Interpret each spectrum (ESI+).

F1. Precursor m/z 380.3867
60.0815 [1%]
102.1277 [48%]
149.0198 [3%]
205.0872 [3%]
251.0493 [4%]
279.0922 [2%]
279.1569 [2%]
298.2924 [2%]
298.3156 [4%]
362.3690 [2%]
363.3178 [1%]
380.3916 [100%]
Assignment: By mass alone: 102.1277 C6H16N+. Tentative formulas, best first: C25H50NO+ 0.41. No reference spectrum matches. Elutes at 5.4 min.

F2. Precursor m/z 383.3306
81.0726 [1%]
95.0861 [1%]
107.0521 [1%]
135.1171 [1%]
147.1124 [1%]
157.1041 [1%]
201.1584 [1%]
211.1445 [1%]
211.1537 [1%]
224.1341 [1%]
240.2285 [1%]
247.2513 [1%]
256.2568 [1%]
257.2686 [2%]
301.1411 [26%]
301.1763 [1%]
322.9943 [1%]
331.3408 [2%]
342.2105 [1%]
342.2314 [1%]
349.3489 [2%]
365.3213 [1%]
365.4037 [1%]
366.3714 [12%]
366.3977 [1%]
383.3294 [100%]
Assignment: Best ion formula, uncertain: C27H43O+. The call may need more than this one scan. Elutes at 5.4 min.

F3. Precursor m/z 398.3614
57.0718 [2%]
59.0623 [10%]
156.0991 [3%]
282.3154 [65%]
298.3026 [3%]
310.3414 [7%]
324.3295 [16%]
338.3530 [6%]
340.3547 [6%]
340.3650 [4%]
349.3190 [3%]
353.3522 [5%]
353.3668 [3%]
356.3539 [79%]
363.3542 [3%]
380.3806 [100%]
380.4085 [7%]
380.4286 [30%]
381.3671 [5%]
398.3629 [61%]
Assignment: The ion is C24H48NO3+. This scan alone may not settle the call. Elutes at 5.4 min.

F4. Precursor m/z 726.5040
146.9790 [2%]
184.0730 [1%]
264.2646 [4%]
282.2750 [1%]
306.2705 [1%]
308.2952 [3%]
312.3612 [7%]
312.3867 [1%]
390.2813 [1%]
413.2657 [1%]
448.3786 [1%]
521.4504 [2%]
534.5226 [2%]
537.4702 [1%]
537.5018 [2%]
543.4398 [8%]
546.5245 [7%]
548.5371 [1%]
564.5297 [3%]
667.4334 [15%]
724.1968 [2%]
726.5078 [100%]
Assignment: Probably PC 30:1, C38H74NO8P, as [M+Na]+. This scan alone may not settle the call. Elutes at 5.5 min.
Annotated peaks: 726.5078 C38H74NNaO8P+ precursor; 667.4334 C35H65NaO8P+ loss of C3H9N; 564.5297 C34H71NNaO3+; 537.5018 C36H66NaO+; 448.3786 C28H50NO3+; 413.2657 C19H42O7P+; 312.3612 C21H46N+; 308.2952 C20H38NO+; 264.2646 C16H35NNa+

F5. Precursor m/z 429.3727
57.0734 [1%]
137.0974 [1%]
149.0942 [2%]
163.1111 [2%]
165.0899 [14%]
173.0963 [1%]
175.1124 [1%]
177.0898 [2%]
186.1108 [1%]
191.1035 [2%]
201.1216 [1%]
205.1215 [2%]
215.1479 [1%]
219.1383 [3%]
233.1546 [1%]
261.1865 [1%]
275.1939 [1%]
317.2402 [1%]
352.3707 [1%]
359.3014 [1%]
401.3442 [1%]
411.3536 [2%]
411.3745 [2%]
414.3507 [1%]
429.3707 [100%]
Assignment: The ion is C29H49O2+. This scan alone may not settle the call. Elutes at 5.5 min.
Annotated peaks: 429.3707 C29H49O2+ precursor; 233.1546 C15H21O2+; 219.1383 C14H19O2+; 205.1215 C13H17O2+; 177.0898 C11H13O2+; 175.1124 C12H15O+; 165.0899 C10H13O2+; 163.1111 C11H15O+

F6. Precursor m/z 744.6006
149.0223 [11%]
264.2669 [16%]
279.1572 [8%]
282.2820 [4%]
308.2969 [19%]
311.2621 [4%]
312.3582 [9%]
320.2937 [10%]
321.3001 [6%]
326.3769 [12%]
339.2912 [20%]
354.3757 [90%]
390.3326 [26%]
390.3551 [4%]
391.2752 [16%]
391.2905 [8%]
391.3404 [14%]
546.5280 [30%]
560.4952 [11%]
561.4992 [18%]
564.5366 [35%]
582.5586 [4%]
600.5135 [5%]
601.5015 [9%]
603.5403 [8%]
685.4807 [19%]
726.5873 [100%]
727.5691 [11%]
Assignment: Tentatively the lipid HexCer 36:0;O4 (C42H83NO10, [M+H-H2O]+). Elutes at 5.5 min.
Annotated peaks: 727.5691 C42H79O9+ loss of NH3; 726.5873 C42H80NO8+ loss of H2O; 601.5015 C35H69O7+; 582.5586 C40H72NO+; 564.5366 C36H70NO3+; 391.3404 C22H47O5+; 339.2912 C24H37N+•; 326.3769 C22H48N+; 320.2937 C21H38NO+; 279.1572 C16H23O4+; 264.2669 C18H34N+; 149.0223 C8H5O3+

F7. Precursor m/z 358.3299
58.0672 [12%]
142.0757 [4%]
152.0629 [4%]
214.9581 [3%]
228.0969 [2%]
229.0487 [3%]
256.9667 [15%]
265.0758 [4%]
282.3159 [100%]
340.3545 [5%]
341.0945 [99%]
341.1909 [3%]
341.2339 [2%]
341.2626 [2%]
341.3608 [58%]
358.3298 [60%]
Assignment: Best ion formula, uncertain: C21H44NO3+. Elutes at 5.5 min.

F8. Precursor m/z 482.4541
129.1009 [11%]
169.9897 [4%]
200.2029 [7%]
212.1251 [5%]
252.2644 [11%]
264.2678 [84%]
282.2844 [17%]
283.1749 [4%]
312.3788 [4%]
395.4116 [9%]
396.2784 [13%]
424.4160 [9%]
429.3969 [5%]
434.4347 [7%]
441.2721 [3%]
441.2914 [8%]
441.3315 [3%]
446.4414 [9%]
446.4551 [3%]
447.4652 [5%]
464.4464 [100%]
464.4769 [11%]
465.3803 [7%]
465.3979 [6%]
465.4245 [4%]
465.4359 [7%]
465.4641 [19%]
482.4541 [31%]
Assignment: C30H60NO3+; most likely C30H59NO3 as [M+H]+. No structure assigned. This scan alone may not settle the call. Elutes at 5.5 min.
Annotated peaks: 482.4541 C30H60NO3+ precursor; 464.4464 C30H58NO2+ loss of H2O; 434.4347 C29H56NO+ loss of CH4O2; 424.4160 C27H54NO2+ loss of C3H6O; 264.2678 C18H34N+

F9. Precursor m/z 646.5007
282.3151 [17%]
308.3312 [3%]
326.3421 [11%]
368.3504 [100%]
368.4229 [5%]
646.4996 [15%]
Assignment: Tentative formulas, best first: C39H68NO6+ 0.28. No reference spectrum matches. Elutes at 5.5 min.

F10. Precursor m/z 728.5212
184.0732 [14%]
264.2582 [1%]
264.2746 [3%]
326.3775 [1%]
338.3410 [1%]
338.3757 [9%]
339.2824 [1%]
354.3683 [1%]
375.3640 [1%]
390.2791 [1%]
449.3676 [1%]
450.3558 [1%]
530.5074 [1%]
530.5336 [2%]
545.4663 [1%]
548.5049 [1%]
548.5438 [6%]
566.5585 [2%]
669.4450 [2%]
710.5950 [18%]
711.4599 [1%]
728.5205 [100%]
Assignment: Best ion formula, uncertain: C40H75NO8P+. This scan alone may not settle the call. Elutes at 5.5 min.
Annotated peaks: 728.5205 C40H75NO8P+ precursor; 669.4450 C37H66O8P+ loss of C3H9N; 545.4663 C32H66O4P+; 450.3558 C27H48NO4+; 390.2791 C27H36NO+; 338.3757 C23H48N+; 338.3410 C22H44NO+; 326.3775 C22H48N+; 184.0732 C5H15NO4P+

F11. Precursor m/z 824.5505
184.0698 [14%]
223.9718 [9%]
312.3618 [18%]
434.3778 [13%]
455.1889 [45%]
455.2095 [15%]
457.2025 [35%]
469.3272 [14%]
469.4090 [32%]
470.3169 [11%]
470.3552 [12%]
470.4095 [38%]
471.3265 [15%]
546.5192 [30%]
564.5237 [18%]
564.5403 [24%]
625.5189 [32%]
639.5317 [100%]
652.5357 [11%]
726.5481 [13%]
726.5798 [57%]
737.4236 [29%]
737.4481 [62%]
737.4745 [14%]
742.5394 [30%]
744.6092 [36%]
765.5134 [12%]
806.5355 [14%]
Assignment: Best ion formula, uncertain: C42H82NO12S+. This scan alone may not settle the call. Elutes at 5.6 min.

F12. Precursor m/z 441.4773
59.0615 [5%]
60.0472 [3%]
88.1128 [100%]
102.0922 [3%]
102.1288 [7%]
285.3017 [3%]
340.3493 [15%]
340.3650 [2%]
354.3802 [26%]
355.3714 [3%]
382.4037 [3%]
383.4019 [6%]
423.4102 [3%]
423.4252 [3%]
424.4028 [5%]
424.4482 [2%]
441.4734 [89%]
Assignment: By mass alone: 88.1128 C5H14N+. Tentative formulas, best first: C28H61N2O+ 0.32. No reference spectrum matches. Elutes at 5.6 min.

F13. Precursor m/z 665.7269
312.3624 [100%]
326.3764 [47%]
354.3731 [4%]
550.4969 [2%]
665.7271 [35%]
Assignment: Tentative formulas, best first: C44H93N2O+ 0.38. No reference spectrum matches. Elutes at 5.6 min.

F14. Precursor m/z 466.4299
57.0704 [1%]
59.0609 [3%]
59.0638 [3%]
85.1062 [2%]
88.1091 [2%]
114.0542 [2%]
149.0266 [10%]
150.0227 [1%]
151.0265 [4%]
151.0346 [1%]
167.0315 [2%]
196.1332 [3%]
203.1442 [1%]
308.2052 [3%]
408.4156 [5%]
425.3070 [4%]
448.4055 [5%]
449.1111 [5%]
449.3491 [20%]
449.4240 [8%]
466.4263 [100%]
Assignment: By mass alone: 114.0542 C5H8NO2+, 59.0609 C2H7N2+. No confident formula. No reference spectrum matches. Elutes at 5.6 min.

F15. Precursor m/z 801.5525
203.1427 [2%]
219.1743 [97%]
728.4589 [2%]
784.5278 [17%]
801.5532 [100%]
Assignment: Tentatively Irganox 3114, CC(C)(C)c1cc(Cn2c(=O)n(Cc3cc(C(C)(C)C)c(O)c(C(C)(C)C)c3)c(=O)n(Cc3cc(C(C)(C)C)c(O)c(C(C)(C)C)c3)c2=O)cc(C(C)(C)C)c1O (C48H69N3O6, [M+NH4]+). Likely class: Benzene and substituted derivatives. Elutes at 5.6 min.
Annotated peaks: 801.5532 C48H73N4O6+ precursor; 784.5278 C48H70N3O6+ loss of NH3; 219.1743 C15H23O+
Chance of each structure for C48H69N3O6 [M+NH4]+: Irganox 3114, CC(C)(C)c1cc(Cn2c(=O)n(Cc3cc(C(C)(C)C)c(O)c(C(C)(C)C)c3)c(=O)n(Cc3cc(C(C)(C)C)c(O)c(C(C)(C)C)c3)c2=O)cc(C(C)(C)C)c1O (0.65); not listed (0.35)

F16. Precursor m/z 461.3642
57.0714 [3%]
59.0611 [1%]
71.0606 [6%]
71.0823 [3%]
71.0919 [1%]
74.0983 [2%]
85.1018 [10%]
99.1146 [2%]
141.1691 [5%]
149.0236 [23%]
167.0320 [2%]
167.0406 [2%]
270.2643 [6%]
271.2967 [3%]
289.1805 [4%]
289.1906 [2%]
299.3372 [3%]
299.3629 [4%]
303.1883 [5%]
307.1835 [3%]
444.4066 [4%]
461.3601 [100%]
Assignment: Best ion formula, uncertain: C29H49O4+. Elutes at 5.7 min.

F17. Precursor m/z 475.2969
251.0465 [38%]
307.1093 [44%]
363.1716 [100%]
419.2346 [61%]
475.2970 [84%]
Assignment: Tentatively bis(2,4-ditert-butylphenyl) hydrogen phosphate, CC(C)(C)c1ccc(OP(=O)(O)Oc2ccc(C(C)(C)C)cc2C(C)(C)C)c(C(C)(C)C)c1 (C28H43O4P, [M+H]+). Elutes at 5.7 min.
Annotated peaks: 475.2970 C28H44O4P+ precursor; 419.2346 C24H36O4P+ loss of C4H8; 363.1716 C20H28O4P+; 307.1093 C16H20O4P+; 251.0465 C12H12O4P+
Chance of each structure for C28H43O4P [M+H]+: bis(2,4-ditert-butylphenyl) hydrogen phosphate, CC(C)(C)c1ccc(OP(=O)(O)Oc2ccc(C(C)(C)C)cc2C(C)(C)C)c(C(C)(C)C)c1 (0.59); not listed (0.41)

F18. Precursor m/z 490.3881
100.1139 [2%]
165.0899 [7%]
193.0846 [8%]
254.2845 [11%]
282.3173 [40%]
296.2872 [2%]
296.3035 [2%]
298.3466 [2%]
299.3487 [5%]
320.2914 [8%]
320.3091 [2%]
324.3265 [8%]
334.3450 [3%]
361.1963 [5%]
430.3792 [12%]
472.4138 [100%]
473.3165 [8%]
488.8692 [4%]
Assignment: Best ion formula, uncertain: C30H52NO4+. This scan alone may not settle the call. Elutes at 5.7 min.

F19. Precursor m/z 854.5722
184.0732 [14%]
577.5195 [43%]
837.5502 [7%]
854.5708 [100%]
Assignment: Best ion formula, uncertain: C43H85NO13P+. Elutes at 5.7 min.
Annotated peaks: 854.5708 C43H85NO13P+ precursor; 837.5502 C43H82O13P+ loss of NH3; 577.5195 C37H69O4+; 184.0732 C5H15NO4P+

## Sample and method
Sample origin: Mus musculus
Sample metadata: time: 24 weeks of age; strain: C57BL/6; material: sciatic nerve; treatment: high-fat diet, diet reversed to control
Study: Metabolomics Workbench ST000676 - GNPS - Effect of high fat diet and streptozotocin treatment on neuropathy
